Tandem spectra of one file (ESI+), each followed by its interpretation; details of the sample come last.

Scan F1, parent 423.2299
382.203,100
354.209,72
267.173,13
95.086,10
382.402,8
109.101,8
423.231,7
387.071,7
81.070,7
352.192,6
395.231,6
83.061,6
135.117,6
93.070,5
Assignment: Low-mass fragments fit 135.117 C10H15+, 109.101 C8H13+, 95.086 C7H11+, 93.070 C7H9+, 83.061 C4H7N2+, 81.070 C6H9+. Formula: undetermined. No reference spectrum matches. RT 19.1 min.

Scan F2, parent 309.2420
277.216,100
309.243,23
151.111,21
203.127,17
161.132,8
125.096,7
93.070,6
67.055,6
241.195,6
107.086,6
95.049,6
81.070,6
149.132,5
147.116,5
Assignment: Probably FA 18:3;O methyl ester, C19H32O3, as [M+H]+. RT 18.1 min.
Peaks:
309.243 C19H33O3+ precursor
277.216 C18H29O2+ (CH4O lost)
241.195 C18H25+ (CH8O3 lost)
161.132 C12H17+
151.111 C10H15O+
149.132 C11H17+
147.116 C11H15+
125.096 C8H13O+
107.086 C8H11+
95.049 C6H7O+
93.070 C7H9+
81.070 C6H9+
67.055 C5H7+

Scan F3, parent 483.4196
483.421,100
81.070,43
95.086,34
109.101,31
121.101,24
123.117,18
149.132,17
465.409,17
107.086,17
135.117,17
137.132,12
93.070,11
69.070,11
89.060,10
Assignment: Ion C33H55O2+, likely [M+H]+ of C33H54O2; structure open. RT 19.4 min.
Peaks:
483.421 C33H55O2+ precursor
465.409 C33H53O+ (H2O lost)
149.132 C11H17+
137.132 C10H17+
135.117 C10H15+
123.117 C9H15+
121.101 C9H13+
109.101 C8H13+
107.086 C8H11+
95.086 C7H11+
93.070 C7H9+
81.070 C6H9+
69.070 C5H9+

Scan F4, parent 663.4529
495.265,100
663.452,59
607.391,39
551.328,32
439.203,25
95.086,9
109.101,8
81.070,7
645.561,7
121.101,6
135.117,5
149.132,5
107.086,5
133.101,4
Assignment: Likely Tris(2,4-di-tert-butylphenyl)phosphate, CC(C)(C)c1ccc(OP(=O)(Oc2ccc(C(C)(C)C)cc2C(C)(C)C)Oc2ccc(C(C)(C)C)cc2C(C)(C)C)c(C(C)(C)C)c1 (C42H63O4P, [M+H]+). RT 18.3 min.
Peaks:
663.452 C42H64O4P+ precursor
607.391 C38H56O4P+ (C4H8 lost)
551.328 C34H48O4P+
495.265 C30H40O4P+
439.203 C26H32O4P+
149.132 C11H17+
135.117 C10H15+
133.101 C10H13+
121.101 C9H13+
109.101 C8H13+
107.086 C8H11+
95.086 C7H11+
81.070 C6H9+
Possible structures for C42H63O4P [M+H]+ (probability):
Tris(2,4-di-tert-butylphenyl)phosphate, CC(C)(C)c1ccc(OP(=O)(Oc2ccc(C(C)(C)C)cc2C(C)(C)C)Oc2ccc(C(C)(C)C)cc2C(C)(C)C)c(C(C)(C)C)c1: 75%
tris(3,5-ditert-butylphenyl) phosphate, CC(C)(C)c1cc(OP(=O)(Oc2cc(C(C)(C)C)cc(C(C)(C)C)c2)Oc2cc(C(C)(C)C)cc(C(C)(C)C)c2)cc(C(C)(C)C)c1: 4%
something else: 21%

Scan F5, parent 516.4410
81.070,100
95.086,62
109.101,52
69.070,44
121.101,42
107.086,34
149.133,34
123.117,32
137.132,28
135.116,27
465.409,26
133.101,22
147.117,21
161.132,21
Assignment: Ion formula probably C33H58NO3+. RT 18.9 min.
Peaks:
161.132 C12H17+
149.133 C11H17+
147.117 C11H15+
137.132 C10H17+
135.116 C10H15+
133.101 C10H13+
123.117 C9H15+
121.101 C9H13+
109.101 C8H13+
107.086 C8H11+
95.086 C7H11+
81.070 C6H9+
69.070 C5H9+

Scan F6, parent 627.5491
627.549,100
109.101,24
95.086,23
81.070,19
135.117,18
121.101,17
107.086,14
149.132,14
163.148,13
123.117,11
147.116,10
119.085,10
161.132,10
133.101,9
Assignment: Low-mass fragments fit 163.148 C12H19+, 161.132 C12H17+, 149.132 C11H17+, 147.116 C11H15+, 135.117 C10H15+, 133.101 C10H13+, 123.117 C9H15+, 121.101 C9H13+, 119.085 C9H11+, 109.101 C8H13+, 107.086 C8H11+, 95.086 C7H11+. Formula: undetermined. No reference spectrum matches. RT 19.0 min.

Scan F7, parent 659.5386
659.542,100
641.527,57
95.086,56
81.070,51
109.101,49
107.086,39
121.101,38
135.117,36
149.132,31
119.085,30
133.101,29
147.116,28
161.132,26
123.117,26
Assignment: Low-mass fragments fit 149.132 C11H17+, 147.116 C11H15+, 135.117 C10H15+, 133.101 C10H13+, 123.117 C9H15+, 121.101 C9H13+, 119.085 C9H11+, 109.101 C8H13+, 107.086 C8H11+, 95.086 C7H11+, 81.070 C6H9+. Candidate ion formulas, none certain: C38H76O6P+ 0.29; C37H75N2O5S+ 0.11. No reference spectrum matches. RT 19.6 min.

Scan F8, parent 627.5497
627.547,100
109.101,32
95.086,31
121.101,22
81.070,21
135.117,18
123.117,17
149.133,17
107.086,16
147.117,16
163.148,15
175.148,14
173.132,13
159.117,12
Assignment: Candidate ion formulas, none certain: C45H71O+ 0.81. Assuming C45H71O+: fragments: 175.148 C13H19+, 173.132 C13H17+, 163.148 C12H19+, 159.117 C12H15+, 149.133 C11H17+, 147.117 C11H15+, 135.117 C10H15+, 123.117 C9H15+, 121.101 C9H13+, 109.101 C8H13+, 107.086 C8H11+, 95.086 C7H11+, 81.070 C6H9+. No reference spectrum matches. RT 18.0 min.

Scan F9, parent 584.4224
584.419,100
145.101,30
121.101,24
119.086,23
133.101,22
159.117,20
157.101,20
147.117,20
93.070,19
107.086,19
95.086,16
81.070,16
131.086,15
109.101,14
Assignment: Low-mass fragments fit 159.117 C12H15+, 157.101 C12H13+, 147.117 C11H15+, 145.101 C11H13+, 133.101 C10H13+, 131.086 C10H11+, 121.101 C9H13+, 119.086 C9H11+, 109.101 C8H13+, 107.086 C8H11+, 95.086 C7H11+, 93.070 C7H9+, 81.070 C6H9+. Candidate ion formulas, none certain: C36H59NO3P+ 0.15. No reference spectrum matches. RT 18.5 min.

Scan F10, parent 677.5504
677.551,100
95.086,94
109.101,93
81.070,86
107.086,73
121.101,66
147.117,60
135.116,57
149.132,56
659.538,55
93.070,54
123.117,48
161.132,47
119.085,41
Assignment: Low-mass fragments fit 161.132 C12H17+, 149.132 C11H17+, 147.117 C11H15+, 135.116 C10H15+, 123.117 C9H15+, 121.101 C9H13+, 119.085 C9H11+, 109.101 C8H13+, 107.086 C8H11+, 95.086 C7H11+, 93.070 C7H9+. Formula: undetermined. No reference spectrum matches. RT 19.5 min.

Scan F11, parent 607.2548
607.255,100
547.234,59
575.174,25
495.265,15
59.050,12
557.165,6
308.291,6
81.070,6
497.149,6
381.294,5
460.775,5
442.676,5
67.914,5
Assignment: Ion C35H35N4O6+, likely [M+H]+ of C35H34N4O6; structure open. Likely class: Tetrapyrroles and derivatives. A better scan would help confirm this. RT 18.0 min.
Peaks:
607.255 C35H35N4O6+ precursor
547.234 C33H31N4O4+ (C2H4O2 lost)
497.149 C32H21N2O4+
495.265 C32H35N2O3+
81.070 C6H9+
59.050 C3H7O+
Possible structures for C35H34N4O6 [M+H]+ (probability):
C=Cc1c(C)c2cc3nc(cc4[nH]c(cc5nc(cc1[nH]2)C(C)=C5CCC(=O)O)c(C)c4C=CC(=O)O)C(CCC(=O)O)=C3C: 36%
something else: 64%

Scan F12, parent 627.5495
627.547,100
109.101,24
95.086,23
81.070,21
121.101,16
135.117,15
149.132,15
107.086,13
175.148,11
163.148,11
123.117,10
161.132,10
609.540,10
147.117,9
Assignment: Precursor loses H2O to 609.540. Low-mass fragments fit 163.148 C12H19+, 161.132 C12H17+, 149.132 C11H17+, 147.117 C11H15+, 135.117 C10H15+, 123.117 C9H15+, 121.101 C9H13+, 109.101 C8H13+, 107.086 C8H11+, 95.086 C7H11+. Formula: undetermined. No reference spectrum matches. RT 18.5 min.

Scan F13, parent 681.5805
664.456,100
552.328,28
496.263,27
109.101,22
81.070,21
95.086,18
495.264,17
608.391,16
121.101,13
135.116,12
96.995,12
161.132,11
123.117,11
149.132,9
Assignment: Low-mass fragments fit 135.116 C10H15+, 123.117 C9H15+, 121.101 C9H13+, 109.101 C8H13+, 95.086 C7H11+, 81.070 C6H9+. Formula: undetermined. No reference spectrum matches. RT 19.2 min.

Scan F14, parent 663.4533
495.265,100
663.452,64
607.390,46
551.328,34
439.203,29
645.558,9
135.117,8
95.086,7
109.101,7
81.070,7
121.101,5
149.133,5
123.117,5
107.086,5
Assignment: Likely Tris(2,4-di-tert-butylphenyl)phosphate, CC(C)(C)c1ccc(OP(=O)(Oc2ccc(C(C)(C)C)cc2C(C)(C)C)Oc2ccc(C(C)(C)C)cc2C(C)(C)C)c(C(C)(C)C)c1 (C42H63O4P, [M+H]+). RT 19.2 min.
Peaks:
663.452 C42H64O4P+ precursor
607.390 C38H56O4P+ (C4H8 lost)
551.328 C34H48O4P+
495.265 C30H40O4P+
439.203 C26H32O4P+
149.133 C11H17+
135.117 C10H15+
123.117 C9H15+
121.101 C9H13+
109.101 C8H13+
107.086 C8H11+
95.086 C7H11+
81.070 C6H9+
Possible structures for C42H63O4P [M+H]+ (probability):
Tris(2,4-di-tert-butylphenyl)phosphate, CC(C)(C)c1ccc(OP(=O)(Oc2ccc(C(C)(C)C)cc2C(C)(C)C)Oc2ccc(C(C)(C)C)cc2C(C)(C)C)c(C(C)(C)C)c1: 75%
tris(3,5-ditert-butylphenyl) phosphate, CC(C)(C)c1cc(OP(=O)(Oc2cc(C(C)(C)C)cc(C(C)(C)C)c2)Oc2cc(C(C)(C)C)cc(C(C)(C)C)c2)cc(C(C)(C)C)c1: 4%
something else: 21%

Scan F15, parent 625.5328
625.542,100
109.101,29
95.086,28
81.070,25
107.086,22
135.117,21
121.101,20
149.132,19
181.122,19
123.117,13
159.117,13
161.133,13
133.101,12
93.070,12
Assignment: Low-mass fragments fit 161.133 C12H17+, 159.117 C12H15+, 149.132 C11H17+, 135.117 C10H15+, 133.101 C10H13+, 123.117 C9H15+, 121.101 C9H13+, 109.101 C8H13+, 107.086 C8H11+, 95.086 C7H11+, 93.070 C7H9+, 81.070 C6H9+. Candidate ion formulas, none certain: C45H69O+ 0.34. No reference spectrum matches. RT 19.6 min.

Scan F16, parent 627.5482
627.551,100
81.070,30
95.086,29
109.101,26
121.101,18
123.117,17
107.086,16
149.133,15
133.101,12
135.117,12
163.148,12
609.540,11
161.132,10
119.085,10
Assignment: Low-mass fragments fit 163.148 C12H19+, 161.132 C12H17+, 149.133 C11H17+, 135.117 C10H15+, 133.101 C10H13+, 123.117 C9H15+, 121.101 C9H13+, 119.085 C9H11+, 109.101 C8H13+, 107.086 C8H11+, 95.086 C7H11+, 81.070 C6H9+. Candidate ion formulas, none certain: C45H71O+ 0.45. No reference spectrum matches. RT 19.6 min.

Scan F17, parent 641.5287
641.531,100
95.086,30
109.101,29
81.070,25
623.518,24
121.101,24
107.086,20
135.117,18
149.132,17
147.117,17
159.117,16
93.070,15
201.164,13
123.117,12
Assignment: Precursor loses H2O to 623.518. Low-mass fragments fit 159.117 C12H15+, 149.132 C11H17+, 147.117 C11H15+, 135.117 C10H15+, 123.117 C9H15+, 121.101 C9H13+, 109.101 C8H13+, 107.086 C8H11+, 95.086 C7H11+, 93.070 C7H9+, 81.070 C6H9+. Formula: undetermined. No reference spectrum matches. RT 18.8 min.

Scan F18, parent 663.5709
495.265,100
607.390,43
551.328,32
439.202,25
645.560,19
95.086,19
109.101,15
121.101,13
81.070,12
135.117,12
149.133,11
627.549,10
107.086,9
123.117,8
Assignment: Precursor loses H2O to 645.560. Low-mass fragments fit 149.133 C11H17+, 135.117 C10H15+, 123.117 C9H15+, 121.101 C9H13+, 109.101 C8H13+, 107.086 C8H11+, 95.086 C7H11+, 81.070 C6H9+. Formula: undetermined. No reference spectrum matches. RT 19.4 min.

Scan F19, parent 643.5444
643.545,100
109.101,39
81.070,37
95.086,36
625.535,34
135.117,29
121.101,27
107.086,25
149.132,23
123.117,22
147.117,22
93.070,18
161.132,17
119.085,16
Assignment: Precursor loses H2O to 625.535. Low-mass fragments fit 161.132 C12H17+, 149.132 C11H17+, 147.117 C11H15+, 135.117 C10H15+, 123.117 C9H15+, 121.101 C9H13+, 119.085 C9H11+, 109.101 C8H13+, 107.086 C8H11+, 95.086 C7H11+, 93.070 C7H9+. Formula: undetermined. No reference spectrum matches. RT 18.3 min.

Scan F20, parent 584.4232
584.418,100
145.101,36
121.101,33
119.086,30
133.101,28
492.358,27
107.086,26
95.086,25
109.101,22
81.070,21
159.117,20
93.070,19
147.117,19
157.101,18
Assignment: Low-mass fragments fit 159.117 C12H15+, 157.101 C12H13+, 147.117 C11H15+, 145.101 C11H13+, 133.101 C10H13+, 121.101 C9H13+, 119.086 C9H11+, 109.101 C8H13+, 107.086 C8H11+, 95.086 C7H11+, 93.070 C7H9+, 81.070 C6H9+. Formula: undetermined. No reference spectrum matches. RT 19.7 min.

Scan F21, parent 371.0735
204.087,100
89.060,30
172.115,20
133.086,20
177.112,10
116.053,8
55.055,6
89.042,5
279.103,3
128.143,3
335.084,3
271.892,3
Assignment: Low-mass fragments fit 133.086 C6H13O3+, 89.060 C4H9O2+, 55.055 C4H7+. Commonly read as 133.086 (polyethylene glycol unit), 89.060 (polyethylene glycol unit), though other structures fit. Candidate ion formulas, none certain: C15H19N2O5S2+ 0.10. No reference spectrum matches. RT 18.9 min.

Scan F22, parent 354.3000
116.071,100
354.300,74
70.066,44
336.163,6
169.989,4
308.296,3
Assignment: Likely N-Palmitoyl proline, CCCCCCCCCCCCCCCC(=O)N1CCCC1C(=O)O or a close isomer (C21H39NO3, [M+H]+). RT 19.3 min.
Peaks:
354.300 C21H40NO3+ precursor
116.071 C5H10NO2+
70.066 C4H8N+
Possible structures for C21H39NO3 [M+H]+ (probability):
N-Palmitoyl proline, CCCCCCCCCCCCCCCC(=O)N1CCCC1C(=O)O: 78%
something else: 22%

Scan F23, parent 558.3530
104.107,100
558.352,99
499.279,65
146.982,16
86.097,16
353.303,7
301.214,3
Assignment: Tentatively the lipid LPC 19:1 (C27H54NO7P, [M+Na]+). RT 18.0 min.
Peaks:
558.352 C27H54NNaO7P+ precursor
499.279 C24H45NaO7P+ (C3H9N lost)
353.303 C20H42NaO3+
146.982 C2H5NaO4P+
104.107 C5H14NO+
86.097 C5H12N+

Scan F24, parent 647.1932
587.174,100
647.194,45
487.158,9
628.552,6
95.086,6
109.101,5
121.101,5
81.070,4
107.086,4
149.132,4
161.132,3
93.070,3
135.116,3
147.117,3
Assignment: Ion formula probably C29H36NaO15+. RT 19.3 min.
Peaks:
647.194 C29H36NaO15+ precursor
587.174 C27H32NaO13+ (C2H4O2 lost)
487.158 C23H28NaO10+
121.101 C9H13+
109.101 C8H13+
107.086 C8H11+
95.086 C7H11+
81.070 C6H9+

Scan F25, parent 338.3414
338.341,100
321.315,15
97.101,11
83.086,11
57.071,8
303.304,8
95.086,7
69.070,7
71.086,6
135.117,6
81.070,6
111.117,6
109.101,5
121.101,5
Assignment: Ion C22H44NO+, likely [M+H]+ of C22H43NO; structure open. Likely class: Fatty Acyls. RT 18.4 min.
Peaks:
338.341 C22H44NO+ precursor
321.315 C22H41O+ (NH3 lost)
303.304 C22H39+ (H2O + NH3 lost)
135.117 C10H15+
121.101 C9H13+
111.117 C8H15+
109.101 C8H13+
97.101 C7H13+
95.086 C7H11+
83.086 C6H11+
81.070 C6H9+
71.086 C5H11+
69.070 C5H9+
57.071 C4H9+

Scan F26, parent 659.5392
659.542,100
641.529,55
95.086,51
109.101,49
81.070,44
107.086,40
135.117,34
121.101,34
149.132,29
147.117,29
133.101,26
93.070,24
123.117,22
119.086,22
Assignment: Precursor loses H2O to 641.529. Candidate ion formulas, none certain: C45H71O3+ 0.88; C37H75N2O5S+ 0.11. Assuming C45H71O3+: main product ions: 641.529 C45H69O2+, 149.132 C11H17+, 147.117 C11H15+, 135.117 C10H15+, 133.101 C10H13+, 123.117 C9H15+, 121.101 C9H13+, 119.086 C9H11+, 109.101 C8H13+, 107.086 C8H11+, 95.086 C7H11+, 93.070 C7H9+, 81.070 C6H9+. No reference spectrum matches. RT 18.9 min.

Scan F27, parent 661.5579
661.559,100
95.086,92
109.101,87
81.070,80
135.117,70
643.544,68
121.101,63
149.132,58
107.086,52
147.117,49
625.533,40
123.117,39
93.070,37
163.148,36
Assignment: Low-mass fragments fit 163.148 C12H19+, 149.132 C11H17+, 147.117 C11H15+, 135.117 C10H15+, 123.117 C9H15+, 121.101 C9H13+, 109.101 C8H13+, 107.086 C8H11+, 95.086 C7H11+, 93.070 C7H9+, 81.070 C6H9+. Formula: undetermined. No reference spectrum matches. RT 19.8 min.

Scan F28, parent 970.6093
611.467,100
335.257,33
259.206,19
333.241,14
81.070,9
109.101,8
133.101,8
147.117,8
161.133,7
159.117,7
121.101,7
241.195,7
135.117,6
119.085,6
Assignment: Low-mass fragments fit 161.133 C12H17+, 159.117 C12H15+, 147.117 C11H15+, 135.117 C10H15+, 133.101 C10H13+, 121.101 C9H13+, 119.085 C9H11+, 109.101 C8H13+, 81.070 C6H9+. Formula: undetermined. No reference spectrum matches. RT 18.9 min.

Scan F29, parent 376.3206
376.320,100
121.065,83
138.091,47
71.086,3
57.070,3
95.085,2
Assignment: Likely N-[2-(4-hydroxyphenyl)ethyl]hexadecanamide, CCCCCCCCCCCCCCCC(=O)NCCc1ccc(O)cc1 or a close isomer (C24H41NO2, [M+H]+). RT 19.1 min.
Peaks:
376.320 C24H42NO2+ precursor
138.091 C8H12NO+
121.065 C8H9O+
Possible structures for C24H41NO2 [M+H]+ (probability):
N-[2-(4-hydroxyphenyl)ethyl]hexadecanamide, CCCCCCCCCCCCCCCC(=O)NCCc1ccc(O)cc1: 49%
something else: 51%

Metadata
Organism: Solanum
MS platform: Q Exactive Plus
Preparation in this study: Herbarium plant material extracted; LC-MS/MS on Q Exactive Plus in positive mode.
Study design: Herbarium leaf specimens from 15 Solanum species were profiled by untargeted LC-MS/MS. The design is a survey of species chemistry, with no treatment groups.
Material: herbarium plant specimen
Method: positive mode, Q Exactive Plus
Study: RFA Herbarium Solanum samples 2018
Accession: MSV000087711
